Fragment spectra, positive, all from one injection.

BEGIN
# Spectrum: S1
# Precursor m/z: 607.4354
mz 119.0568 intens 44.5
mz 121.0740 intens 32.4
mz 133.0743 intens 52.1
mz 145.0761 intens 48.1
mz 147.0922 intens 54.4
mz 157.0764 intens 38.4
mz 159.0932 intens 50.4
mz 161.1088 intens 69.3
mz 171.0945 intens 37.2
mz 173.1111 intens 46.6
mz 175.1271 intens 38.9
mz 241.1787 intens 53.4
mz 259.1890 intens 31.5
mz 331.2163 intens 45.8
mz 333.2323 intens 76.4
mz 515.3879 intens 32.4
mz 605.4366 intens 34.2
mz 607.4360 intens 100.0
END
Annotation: Formula: undetermined. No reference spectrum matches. RT = 8.6 min

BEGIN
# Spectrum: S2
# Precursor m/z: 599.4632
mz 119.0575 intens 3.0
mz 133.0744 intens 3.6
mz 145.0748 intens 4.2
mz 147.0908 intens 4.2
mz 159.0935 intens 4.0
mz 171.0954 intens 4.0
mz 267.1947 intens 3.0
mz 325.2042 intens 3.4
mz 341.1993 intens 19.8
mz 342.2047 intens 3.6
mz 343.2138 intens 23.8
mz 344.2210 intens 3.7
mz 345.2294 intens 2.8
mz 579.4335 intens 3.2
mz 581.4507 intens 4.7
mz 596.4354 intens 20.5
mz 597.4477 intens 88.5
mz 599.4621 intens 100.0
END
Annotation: Candidate ion formulas, none certain: C33H63N2O7+, score 0.45. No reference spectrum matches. RT = 9.7 min

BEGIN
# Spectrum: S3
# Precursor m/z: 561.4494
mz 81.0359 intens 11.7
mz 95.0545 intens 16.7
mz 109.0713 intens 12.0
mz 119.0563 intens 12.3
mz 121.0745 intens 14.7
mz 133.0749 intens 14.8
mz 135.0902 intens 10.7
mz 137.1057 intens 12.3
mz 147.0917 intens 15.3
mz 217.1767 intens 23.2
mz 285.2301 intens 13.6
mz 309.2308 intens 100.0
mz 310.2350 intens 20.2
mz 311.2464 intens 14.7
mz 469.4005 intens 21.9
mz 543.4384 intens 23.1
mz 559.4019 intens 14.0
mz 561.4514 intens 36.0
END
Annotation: Neutral losses: H2O to 543.4384. Formula: undetermined. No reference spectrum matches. RT = 9.2 min

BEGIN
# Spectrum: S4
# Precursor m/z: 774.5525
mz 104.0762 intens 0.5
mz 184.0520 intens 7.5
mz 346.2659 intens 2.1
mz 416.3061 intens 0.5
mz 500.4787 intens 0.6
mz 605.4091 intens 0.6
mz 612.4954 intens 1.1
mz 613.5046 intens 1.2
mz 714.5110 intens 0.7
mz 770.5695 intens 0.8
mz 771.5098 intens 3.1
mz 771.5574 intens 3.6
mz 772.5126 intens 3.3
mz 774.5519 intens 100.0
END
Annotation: Likely the lipid HexCer 37:4;O3 (C43H77NO9, [M+Na]+). A better scan would help confirm this. RT = 9.4 min.
Annotated peaks: 184.0520 C12H8O2+• | 346.2659 C26H34+• | 500.4787 C32H63NNaO+ | 612.4954 C37H67NNaO4+ | 613.5046 C36H69O7+ | 774.5519 C43H77NNaO9+ precursor

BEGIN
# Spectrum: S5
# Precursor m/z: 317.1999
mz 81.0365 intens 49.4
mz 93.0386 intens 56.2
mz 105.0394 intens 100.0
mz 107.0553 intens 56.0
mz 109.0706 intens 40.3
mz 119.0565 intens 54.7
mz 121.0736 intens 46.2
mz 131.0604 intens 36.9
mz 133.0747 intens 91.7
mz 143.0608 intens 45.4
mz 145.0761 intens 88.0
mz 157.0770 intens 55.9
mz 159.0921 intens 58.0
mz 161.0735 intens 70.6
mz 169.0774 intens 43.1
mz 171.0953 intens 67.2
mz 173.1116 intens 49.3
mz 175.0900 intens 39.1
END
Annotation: Small ions: 143.0608 C9H7N2+. Formula: undetermined. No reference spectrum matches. RT = 8.7 min

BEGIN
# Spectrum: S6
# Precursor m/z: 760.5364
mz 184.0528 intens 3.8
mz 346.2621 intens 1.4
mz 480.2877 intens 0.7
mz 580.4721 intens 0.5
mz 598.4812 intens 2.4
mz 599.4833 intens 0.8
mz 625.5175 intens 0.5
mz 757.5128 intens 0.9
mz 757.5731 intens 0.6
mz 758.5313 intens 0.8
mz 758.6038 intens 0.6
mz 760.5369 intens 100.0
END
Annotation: Neutral losses: C6H10O5 to 598.4812, C6H12O6 to 580.4721. Formula: undetermined. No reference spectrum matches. RT = 9.2 min

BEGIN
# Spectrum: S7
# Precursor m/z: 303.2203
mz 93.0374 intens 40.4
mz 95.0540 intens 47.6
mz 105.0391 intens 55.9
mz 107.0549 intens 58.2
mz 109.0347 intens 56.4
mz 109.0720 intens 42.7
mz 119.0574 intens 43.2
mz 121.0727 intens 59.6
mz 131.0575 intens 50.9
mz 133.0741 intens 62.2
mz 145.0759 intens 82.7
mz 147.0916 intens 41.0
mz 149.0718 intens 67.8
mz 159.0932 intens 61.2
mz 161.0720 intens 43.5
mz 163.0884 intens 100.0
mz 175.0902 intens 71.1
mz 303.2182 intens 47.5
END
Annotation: Formula: undetermined. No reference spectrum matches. RT = 8.6 min

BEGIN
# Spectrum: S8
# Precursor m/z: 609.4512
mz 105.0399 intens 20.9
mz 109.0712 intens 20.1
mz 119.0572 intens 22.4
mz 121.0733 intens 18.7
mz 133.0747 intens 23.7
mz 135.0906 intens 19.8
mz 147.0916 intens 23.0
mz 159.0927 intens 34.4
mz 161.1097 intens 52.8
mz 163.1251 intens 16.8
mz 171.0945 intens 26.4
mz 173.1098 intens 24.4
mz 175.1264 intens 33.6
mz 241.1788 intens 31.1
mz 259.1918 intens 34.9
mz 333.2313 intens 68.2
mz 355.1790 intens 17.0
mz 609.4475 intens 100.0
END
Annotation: Formula: undetermined. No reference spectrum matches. RT = 8.7 min

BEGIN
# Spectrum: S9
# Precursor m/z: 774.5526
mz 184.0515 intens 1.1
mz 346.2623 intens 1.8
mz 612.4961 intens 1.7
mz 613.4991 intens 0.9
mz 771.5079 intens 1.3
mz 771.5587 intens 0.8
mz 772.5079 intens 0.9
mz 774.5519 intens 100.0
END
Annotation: Likely the lipid HexCer 37:4;O3 (C43H77NO9, [M+Na]+). A better scan would help confirm this. RT = 9.4 min.
Annotated peaks: 184.0515 C12H8O2+• | 612.4961 C37H67NNaO4+ | 774.5519 C43H77NNaO9+ precursor

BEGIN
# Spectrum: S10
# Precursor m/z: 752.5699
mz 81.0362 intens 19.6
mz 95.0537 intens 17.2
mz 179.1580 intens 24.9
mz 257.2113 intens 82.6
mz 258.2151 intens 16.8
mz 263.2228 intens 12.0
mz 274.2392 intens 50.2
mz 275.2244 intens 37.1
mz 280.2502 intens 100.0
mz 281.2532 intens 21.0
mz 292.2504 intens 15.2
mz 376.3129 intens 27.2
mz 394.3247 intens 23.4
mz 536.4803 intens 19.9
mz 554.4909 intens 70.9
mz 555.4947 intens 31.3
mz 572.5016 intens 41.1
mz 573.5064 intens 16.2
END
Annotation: Ion formula probably C43H78NO9+. This ion alone may not settle the call. RT = 9.4 min

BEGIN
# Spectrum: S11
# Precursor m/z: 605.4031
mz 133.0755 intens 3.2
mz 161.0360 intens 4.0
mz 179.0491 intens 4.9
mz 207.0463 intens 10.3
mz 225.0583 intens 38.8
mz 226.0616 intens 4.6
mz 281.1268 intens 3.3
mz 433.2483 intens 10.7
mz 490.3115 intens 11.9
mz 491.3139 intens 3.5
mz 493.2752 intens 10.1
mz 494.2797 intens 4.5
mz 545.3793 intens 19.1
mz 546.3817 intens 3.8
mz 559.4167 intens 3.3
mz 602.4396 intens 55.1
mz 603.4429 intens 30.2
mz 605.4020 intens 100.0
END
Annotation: Neutral losses: C2H4O2 to 545.3793. Small ions: 133.0755 C8H9N2+. Formula: undetermined. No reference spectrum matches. RT = 9.4 min

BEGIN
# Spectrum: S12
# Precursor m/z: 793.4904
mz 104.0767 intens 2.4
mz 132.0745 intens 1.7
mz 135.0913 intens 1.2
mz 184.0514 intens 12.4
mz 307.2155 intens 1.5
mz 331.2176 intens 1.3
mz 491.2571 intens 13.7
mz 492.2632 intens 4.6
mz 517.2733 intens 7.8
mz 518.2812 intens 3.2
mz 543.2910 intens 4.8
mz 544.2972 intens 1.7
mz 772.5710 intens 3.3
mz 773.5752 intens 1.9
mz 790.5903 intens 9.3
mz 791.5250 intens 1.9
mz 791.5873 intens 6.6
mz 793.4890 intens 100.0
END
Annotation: Small ions: 135.0913 C8H11N2+. Formula: undetermined. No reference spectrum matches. RT = 8.8 min

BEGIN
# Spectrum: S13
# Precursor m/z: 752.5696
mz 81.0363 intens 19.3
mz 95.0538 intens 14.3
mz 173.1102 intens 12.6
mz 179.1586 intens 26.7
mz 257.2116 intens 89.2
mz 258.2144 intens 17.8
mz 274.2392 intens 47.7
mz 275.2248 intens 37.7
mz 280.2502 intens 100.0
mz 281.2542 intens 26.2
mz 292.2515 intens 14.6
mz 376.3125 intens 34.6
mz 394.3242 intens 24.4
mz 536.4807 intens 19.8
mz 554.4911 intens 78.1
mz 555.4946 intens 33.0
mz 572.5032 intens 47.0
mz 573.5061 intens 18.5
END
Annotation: Ion formula probably C43H78NO9+. This ion alone may not settle the call. RT = 9.3 min

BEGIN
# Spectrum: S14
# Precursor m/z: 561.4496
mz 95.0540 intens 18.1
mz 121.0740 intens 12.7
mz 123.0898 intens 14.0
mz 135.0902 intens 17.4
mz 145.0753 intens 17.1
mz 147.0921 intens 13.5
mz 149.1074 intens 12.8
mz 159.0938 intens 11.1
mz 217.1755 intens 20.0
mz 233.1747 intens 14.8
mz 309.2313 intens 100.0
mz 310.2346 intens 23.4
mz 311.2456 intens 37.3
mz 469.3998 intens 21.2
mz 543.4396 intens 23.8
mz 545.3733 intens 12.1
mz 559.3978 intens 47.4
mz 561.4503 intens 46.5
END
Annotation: Small ions: 149.1074 C9H13N2+. Formula: undetermined. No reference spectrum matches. RT = 9.1 min

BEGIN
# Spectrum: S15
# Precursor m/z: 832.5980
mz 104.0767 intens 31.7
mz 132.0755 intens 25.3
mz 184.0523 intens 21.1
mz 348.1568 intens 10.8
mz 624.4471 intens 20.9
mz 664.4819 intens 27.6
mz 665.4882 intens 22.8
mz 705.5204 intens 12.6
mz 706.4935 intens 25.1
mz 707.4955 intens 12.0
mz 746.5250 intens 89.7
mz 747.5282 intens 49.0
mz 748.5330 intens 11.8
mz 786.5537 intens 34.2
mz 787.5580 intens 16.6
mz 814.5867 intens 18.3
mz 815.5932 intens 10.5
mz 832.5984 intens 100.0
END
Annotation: Neutral losses: H2O to 814.5867, C2H6O to 786.5537. Formula: undetermined. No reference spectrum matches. RT = 9.0 min

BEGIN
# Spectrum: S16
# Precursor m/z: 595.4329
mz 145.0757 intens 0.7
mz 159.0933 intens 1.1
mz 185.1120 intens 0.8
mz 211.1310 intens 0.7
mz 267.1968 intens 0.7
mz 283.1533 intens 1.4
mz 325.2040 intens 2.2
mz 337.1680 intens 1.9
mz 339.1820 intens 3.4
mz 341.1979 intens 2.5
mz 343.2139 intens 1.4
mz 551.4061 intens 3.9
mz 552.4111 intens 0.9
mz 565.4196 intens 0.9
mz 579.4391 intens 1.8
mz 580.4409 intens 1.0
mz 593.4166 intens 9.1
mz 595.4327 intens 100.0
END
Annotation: Formula: undetermined. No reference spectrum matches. RT = 9.7 min

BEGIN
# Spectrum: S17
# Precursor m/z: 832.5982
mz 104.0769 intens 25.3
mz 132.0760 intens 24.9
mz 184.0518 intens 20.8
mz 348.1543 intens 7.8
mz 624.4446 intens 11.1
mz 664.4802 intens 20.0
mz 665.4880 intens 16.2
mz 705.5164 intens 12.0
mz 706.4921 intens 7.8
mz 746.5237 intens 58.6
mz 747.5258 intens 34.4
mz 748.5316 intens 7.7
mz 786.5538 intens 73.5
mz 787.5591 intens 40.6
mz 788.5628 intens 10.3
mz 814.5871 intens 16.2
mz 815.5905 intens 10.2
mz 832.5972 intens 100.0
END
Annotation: Neutral losses: H2O to 814.5871, C2H6O to 786.5538. Formula: undetermined. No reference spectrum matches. RT = 9.0 min

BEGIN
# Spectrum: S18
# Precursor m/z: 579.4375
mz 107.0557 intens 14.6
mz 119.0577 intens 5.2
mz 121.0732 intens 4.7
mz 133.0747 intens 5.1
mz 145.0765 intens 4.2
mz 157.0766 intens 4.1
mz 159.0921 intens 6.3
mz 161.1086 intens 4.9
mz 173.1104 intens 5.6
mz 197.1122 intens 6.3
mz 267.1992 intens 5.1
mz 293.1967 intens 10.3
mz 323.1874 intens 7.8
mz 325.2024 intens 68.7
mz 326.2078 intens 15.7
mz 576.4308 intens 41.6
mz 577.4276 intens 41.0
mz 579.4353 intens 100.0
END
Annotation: Formula: undetermined. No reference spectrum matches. RT = 9.7 min

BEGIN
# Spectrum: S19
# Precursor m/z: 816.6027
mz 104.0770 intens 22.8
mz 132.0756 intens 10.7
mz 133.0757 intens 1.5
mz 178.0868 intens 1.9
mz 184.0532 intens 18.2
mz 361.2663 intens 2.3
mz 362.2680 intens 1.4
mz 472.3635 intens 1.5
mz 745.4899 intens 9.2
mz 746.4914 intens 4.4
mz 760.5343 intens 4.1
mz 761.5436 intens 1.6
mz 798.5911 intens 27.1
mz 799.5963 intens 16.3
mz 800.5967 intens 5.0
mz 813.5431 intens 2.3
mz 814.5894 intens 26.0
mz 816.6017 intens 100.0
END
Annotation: Neutral losses: H2O to 798.5911. Small ions: 133.0757 C8H9N2+. Formula: undetermined. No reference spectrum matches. RT = 9.2 min

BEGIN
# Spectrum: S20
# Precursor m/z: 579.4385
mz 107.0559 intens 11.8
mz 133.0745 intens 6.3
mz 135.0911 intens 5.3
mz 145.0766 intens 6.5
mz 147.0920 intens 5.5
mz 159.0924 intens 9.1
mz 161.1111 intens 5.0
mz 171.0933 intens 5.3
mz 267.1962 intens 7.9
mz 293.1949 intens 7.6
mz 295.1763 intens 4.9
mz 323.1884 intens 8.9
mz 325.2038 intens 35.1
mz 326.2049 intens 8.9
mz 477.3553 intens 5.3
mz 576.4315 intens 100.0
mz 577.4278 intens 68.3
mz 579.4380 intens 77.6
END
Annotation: Small ions: 135.0911 C8H11N2+. Formula: undetermined. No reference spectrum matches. RT = 9.7 min

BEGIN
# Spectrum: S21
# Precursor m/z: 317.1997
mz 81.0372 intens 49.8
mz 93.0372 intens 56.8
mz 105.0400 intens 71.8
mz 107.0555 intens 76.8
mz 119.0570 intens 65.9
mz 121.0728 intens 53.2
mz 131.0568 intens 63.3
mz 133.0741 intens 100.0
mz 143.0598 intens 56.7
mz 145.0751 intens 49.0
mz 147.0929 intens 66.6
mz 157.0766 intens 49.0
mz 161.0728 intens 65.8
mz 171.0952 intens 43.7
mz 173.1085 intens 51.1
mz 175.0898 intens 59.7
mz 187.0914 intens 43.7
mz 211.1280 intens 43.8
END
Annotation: Small ions: 143.0598 C9H7N2+. Formula: undetermined. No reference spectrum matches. RT = 8.6 min

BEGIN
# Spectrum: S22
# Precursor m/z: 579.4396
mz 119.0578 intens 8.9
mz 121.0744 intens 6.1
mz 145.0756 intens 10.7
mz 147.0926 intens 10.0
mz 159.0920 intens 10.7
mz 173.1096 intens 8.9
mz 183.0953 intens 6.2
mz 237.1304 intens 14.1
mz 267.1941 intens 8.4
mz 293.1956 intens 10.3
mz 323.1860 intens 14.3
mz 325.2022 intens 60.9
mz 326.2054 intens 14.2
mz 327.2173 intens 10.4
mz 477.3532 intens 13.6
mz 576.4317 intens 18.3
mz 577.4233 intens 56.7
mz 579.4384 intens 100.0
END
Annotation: Formula: undetermined. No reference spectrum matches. RT = 9.7 min

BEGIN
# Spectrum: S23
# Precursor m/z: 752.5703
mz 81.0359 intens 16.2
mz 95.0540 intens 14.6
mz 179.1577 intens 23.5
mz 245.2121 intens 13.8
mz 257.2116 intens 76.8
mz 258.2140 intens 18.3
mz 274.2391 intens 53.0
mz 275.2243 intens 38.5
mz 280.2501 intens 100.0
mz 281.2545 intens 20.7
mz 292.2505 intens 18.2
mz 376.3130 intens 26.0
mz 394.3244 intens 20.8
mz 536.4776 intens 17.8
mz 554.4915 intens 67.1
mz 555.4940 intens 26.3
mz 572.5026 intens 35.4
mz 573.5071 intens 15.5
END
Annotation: Ion formula probably C43H78NO9+. This ion alone may not settle the call. RT = 9.4 min

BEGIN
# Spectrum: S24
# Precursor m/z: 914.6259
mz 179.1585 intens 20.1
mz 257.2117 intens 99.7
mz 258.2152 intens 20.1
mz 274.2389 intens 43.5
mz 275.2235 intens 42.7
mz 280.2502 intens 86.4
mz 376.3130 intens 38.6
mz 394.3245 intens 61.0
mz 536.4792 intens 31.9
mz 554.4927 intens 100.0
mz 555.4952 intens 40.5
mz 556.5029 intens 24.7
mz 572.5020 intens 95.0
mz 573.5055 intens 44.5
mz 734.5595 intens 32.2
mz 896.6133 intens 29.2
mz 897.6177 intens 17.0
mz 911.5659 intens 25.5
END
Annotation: Neutral losses: H2O to 896.6133, C6H12O6 to 734.5595. Formula: undetermined. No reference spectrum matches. RT = 8.7 min

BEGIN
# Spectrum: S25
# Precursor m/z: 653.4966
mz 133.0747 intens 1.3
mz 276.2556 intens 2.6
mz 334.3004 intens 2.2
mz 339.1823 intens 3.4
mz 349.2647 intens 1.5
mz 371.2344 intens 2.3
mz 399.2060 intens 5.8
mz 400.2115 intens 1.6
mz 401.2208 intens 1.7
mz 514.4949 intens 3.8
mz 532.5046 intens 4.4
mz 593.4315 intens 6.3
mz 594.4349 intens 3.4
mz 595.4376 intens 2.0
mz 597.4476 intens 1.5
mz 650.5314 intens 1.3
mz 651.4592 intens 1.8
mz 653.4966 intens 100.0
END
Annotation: Formula: undetermined. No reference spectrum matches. RT = 9.6 min

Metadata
Source: Sarcophyton glaucum
MS platform: maXis
Preparation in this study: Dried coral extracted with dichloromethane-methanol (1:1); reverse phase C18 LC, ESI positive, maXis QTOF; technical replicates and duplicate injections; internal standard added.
This injection: extract: dichloromethane-methanol (1:1); strain: S. glaucum clade D; method: C18 reverse phase, ESI positive, maXis; material: soft coral crude extract; latitude and longitude as deposited: 7.31 N, 134.52 E; setting: KB Channel
Title: Sarcophyton coral samples from Palau
Keywords: Sarcophyton, cembrane, cembranoid, terpene, diterpene, Palau
Repository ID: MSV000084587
